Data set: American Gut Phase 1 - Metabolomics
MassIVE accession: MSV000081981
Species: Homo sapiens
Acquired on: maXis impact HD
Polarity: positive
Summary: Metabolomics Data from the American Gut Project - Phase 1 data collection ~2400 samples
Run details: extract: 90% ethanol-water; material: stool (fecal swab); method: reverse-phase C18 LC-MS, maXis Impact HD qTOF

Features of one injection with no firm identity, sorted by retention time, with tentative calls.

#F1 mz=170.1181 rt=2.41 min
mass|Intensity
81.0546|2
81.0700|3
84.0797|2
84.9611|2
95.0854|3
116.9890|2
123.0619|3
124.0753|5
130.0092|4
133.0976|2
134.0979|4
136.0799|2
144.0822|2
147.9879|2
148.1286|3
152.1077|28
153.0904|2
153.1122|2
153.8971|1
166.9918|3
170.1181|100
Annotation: Best ion formula, uncertain: C9H16NO2+.

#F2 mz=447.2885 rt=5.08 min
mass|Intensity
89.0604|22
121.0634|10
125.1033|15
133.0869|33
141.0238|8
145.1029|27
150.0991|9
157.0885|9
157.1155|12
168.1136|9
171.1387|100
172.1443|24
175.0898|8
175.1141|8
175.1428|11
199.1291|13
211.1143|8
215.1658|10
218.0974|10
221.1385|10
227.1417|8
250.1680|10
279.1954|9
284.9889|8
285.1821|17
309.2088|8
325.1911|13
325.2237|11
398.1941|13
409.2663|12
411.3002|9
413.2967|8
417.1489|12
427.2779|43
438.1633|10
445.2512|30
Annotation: Fragments with one fitting formula: 171.1387 C10H19O2+, 89.0604 C4H9O2+.

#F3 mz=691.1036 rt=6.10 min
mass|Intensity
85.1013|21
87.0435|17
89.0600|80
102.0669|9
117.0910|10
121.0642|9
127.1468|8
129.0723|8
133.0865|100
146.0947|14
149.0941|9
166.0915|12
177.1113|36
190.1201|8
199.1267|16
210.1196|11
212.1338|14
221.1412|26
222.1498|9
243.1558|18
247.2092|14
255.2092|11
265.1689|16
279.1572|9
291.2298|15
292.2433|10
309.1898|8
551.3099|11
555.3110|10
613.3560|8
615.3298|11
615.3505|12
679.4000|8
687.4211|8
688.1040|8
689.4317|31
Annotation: Fragments with one fitting formula: 117.0910 C6H13O2+, 89.0600 C4H9O2+, 87.0435 C4H7O2+, 85.1013 C6H13+.

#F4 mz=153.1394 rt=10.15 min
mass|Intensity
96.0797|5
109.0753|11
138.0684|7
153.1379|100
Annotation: Best ion formula, uncertain: C9H17N2+.
Assigned peaks: 96.0797: C6H10N+ loss of C3H7N; 109.0753: C6H9N2+ loss of C3H8; 153.1379: precursor

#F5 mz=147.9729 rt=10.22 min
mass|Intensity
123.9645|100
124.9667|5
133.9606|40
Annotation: Reads as inorganic or metal-containing ion.

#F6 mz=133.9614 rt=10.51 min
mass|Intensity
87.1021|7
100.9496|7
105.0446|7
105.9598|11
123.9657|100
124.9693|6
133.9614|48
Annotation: Reads as inorganic or metal-containing ion.
